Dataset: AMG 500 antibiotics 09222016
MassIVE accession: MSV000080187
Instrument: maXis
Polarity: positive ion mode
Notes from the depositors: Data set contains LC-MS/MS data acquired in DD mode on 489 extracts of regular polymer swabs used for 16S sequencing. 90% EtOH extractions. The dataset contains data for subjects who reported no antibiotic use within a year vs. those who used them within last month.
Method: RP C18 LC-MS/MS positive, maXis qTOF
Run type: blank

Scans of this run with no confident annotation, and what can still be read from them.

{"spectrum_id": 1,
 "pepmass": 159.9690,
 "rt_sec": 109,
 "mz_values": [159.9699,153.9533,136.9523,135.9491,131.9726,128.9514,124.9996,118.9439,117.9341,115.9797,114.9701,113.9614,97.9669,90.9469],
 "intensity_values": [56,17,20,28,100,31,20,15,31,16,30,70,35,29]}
Reads as inorganic or metal-containing ion.

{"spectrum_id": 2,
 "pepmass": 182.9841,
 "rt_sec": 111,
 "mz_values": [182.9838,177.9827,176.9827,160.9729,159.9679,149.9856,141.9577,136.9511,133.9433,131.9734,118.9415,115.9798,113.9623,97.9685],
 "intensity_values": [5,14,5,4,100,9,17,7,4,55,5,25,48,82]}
Reads as inorganic or metal-containing ion.

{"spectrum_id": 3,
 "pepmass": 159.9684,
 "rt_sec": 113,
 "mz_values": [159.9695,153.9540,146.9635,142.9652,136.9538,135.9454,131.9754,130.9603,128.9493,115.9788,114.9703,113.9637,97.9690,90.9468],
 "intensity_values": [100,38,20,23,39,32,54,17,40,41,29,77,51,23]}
Reads as inorganic or metal-containing ion. A better scan would help confirm this.

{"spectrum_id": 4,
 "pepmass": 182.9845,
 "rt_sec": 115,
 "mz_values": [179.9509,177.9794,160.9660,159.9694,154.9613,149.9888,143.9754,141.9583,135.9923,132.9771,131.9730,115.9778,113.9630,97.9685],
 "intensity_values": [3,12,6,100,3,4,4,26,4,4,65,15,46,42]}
Reads as inorganic or metal-containing ion.

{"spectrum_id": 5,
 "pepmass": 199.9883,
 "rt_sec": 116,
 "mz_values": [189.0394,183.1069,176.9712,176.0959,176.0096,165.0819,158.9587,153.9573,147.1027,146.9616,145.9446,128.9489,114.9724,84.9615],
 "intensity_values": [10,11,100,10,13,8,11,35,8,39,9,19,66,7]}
Reads as inorganic or metal-containing ion.

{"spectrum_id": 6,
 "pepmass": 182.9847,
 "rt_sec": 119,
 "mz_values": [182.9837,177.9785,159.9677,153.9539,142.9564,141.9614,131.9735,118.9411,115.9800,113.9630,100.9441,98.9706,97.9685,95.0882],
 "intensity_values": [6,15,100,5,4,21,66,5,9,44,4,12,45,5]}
Reads as inorganic or metal-containing ion.

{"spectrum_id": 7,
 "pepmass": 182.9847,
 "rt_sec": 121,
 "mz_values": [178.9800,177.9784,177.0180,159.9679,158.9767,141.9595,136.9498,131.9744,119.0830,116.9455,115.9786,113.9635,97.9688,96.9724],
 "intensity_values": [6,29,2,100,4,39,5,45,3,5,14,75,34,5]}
Reads as inorganic or metal-containing ion.

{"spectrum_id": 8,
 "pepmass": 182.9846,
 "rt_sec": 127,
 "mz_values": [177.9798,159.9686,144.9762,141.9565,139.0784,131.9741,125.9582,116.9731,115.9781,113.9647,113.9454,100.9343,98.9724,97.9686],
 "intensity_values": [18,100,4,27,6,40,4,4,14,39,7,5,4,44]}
Reads as inorganic or metal-containing ion.

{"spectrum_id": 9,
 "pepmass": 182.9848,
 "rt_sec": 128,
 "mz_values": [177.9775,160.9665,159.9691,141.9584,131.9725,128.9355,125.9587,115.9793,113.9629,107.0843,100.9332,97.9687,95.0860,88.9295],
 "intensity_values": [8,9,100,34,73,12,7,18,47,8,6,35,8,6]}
Reads as inorganic or metal-containing ion.

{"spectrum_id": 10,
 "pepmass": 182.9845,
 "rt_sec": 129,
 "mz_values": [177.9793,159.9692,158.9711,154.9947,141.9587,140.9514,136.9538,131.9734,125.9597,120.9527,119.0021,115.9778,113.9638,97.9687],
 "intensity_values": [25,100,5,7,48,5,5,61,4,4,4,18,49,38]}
Reads as inorganic or metal-containing ion.

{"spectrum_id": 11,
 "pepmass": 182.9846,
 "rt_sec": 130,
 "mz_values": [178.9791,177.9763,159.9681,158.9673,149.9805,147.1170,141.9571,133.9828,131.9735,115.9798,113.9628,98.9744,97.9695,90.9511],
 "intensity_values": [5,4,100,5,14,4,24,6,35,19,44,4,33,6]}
Reads as inorganic or metal-containing ion.

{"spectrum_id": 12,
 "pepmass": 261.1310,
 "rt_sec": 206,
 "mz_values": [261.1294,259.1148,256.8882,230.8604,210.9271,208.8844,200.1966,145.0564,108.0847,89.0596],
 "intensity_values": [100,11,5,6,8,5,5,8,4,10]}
Ion formula probably C10H22NaO6+.

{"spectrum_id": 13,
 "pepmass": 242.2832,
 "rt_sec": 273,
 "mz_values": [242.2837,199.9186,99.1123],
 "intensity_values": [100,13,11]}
Ion formula probably C16H36N+. A better scan would help confirm this.

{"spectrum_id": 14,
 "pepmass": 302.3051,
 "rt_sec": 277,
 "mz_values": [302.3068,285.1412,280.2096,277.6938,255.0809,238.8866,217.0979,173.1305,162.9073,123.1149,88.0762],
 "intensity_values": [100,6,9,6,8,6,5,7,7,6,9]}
Ion formula probably C18H40NO2+.

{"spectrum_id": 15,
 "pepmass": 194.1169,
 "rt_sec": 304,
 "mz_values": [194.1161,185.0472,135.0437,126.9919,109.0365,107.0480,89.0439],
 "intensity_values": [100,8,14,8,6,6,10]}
Ion formula probably C11H16NO2+.

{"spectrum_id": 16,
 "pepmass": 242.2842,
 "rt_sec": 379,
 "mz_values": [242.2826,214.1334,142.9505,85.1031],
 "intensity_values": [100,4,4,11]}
Ion formula C16H36N+; adduct and structure open.

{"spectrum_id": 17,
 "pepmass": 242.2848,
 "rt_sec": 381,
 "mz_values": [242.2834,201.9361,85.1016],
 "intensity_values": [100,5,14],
 "annotation": ["precursor","","C6H13+ loss of C10H23N"]}
Ion formula C16H36N+; adduct and structure open. Class: Organonitrogen compounds. A better scan would help confirm this.

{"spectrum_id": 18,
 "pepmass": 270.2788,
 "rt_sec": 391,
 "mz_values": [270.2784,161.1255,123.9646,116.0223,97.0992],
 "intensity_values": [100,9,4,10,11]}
Ion formula probably C17H36NO+.

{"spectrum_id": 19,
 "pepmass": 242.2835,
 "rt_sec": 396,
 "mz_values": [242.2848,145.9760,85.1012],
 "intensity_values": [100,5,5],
 "annotation": ["precursor","","C6H13+ loss of C10H23N"]}
Ion formula probably C16H36N+. Class: Organonitrogen compounds. A better scan would help confirm this.

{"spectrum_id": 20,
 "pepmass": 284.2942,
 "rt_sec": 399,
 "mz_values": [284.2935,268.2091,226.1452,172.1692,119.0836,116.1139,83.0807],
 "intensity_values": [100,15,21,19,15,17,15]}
Ion formula probably C18H38NO+.

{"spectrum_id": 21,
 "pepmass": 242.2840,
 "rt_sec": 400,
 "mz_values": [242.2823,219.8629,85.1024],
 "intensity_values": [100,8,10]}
Ion formula C16H36N+; adduct and structure open. A better scan would help confirm this.

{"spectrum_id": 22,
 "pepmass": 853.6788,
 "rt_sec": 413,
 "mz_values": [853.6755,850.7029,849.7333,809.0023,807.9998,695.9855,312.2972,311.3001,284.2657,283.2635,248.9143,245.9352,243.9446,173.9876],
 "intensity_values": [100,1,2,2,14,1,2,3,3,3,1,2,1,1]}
Ion formula probably C48H94NaO10+. This ion alone may not settle the call.

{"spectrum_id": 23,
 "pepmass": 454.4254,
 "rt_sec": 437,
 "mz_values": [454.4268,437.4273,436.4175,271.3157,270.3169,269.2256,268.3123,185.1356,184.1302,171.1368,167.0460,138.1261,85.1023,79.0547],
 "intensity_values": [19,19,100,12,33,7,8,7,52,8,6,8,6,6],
 "annotation": ["precursor","","C28H54NO2+ loss of H2O","","C18H40N+ loss of C10H16O3","","","","","C10H19O2+","","","","C6H7+"]}
Ion formula C28H56NO3+; adduct and structure open. A better scan would help confirm this.

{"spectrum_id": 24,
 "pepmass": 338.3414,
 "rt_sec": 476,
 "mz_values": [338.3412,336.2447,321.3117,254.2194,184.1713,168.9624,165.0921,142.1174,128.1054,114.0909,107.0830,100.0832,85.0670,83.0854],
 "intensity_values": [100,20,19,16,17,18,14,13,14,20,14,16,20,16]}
Ion C22H44NO+, likely [M+H]+ of C22H43NO; structure open. Much of the strong signal is not assigned to this ion.

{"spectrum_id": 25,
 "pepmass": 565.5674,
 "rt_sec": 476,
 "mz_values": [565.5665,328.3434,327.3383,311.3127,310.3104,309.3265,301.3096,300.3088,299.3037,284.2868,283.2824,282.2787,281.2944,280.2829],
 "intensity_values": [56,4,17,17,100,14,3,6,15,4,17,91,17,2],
 "annotation": ["precursor","","C20H43N2O+","","C20H40NO+","C20H41N2+","","","C18H39N2O+","","","C18H36NO+","C18H37N2+",""]}
[M+H]+ of C36H72N2O2; probably N-[2-(hexadecanoylamino)ethyl]octadecanamide, CCCCCCCCCCCCCCCCCC(=O)NCCNC(=O)CCCCCCCCCCCCCCC or a near isomer. Class: Fatty Acyls.
Ranked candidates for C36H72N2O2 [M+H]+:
- N-[2-(hexadecanoylamino)ethyl]octadecanamide, CCCCCCCCCCCCCCCCCC(=O)NCCNC(=O)CCCCCCCCCCCCCCC 0.73
- not listed 0.27

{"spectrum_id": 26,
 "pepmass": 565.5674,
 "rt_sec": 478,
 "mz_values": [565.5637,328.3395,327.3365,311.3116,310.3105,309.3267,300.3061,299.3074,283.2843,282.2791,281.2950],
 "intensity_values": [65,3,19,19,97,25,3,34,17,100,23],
 "annotation": ["precursor","","C20H43N2O+","","C20H40NO+","C20H41N2+","","C18H39N2O+","","C18H36NO+","C18H37N2+"]}
[M+H]+ of C36H72N2O2; probably N-[2-(hexadecanoylamino)ethyl]octadecanamide, CCCCCCCCCCCCCCCCCC(=O)NCCNC(=O)CCCCCCCCCCCCCCC or a near isomer. Class: Fatty Acyls.
Ranked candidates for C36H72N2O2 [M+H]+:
- N-[2-(hexadecanoylamino)ethyl]octadecanamide, CCCCCCCCCCCCCCCCCC(=O)NCCNC(=O)CCCCCCCCCCCCCCC 0.73
- not listed 0.27

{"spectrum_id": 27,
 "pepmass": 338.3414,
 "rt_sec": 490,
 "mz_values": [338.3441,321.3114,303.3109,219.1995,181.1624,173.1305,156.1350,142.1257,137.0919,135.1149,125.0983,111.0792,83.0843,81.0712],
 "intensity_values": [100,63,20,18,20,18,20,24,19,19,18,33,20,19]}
Formula: undetermined. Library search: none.

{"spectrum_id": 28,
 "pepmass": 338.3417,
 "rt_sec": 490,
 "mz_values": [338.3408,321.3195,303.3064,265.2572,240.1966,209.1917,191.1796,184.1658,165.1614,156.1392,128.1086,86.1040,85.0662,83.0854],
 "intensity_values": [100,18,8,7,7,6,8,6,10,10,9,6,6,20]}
Probably FA 22:1 amide, C22H43NO, as [M+H]+.

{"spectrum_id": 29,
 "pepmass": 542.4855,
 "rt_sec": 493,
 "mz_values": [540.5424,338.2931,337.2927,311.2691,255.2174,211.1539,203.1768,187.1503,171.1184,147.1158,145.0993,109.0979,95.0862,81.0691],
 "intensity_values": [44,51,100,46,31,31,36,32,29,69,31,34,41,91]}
Formula: undetermined. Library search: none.
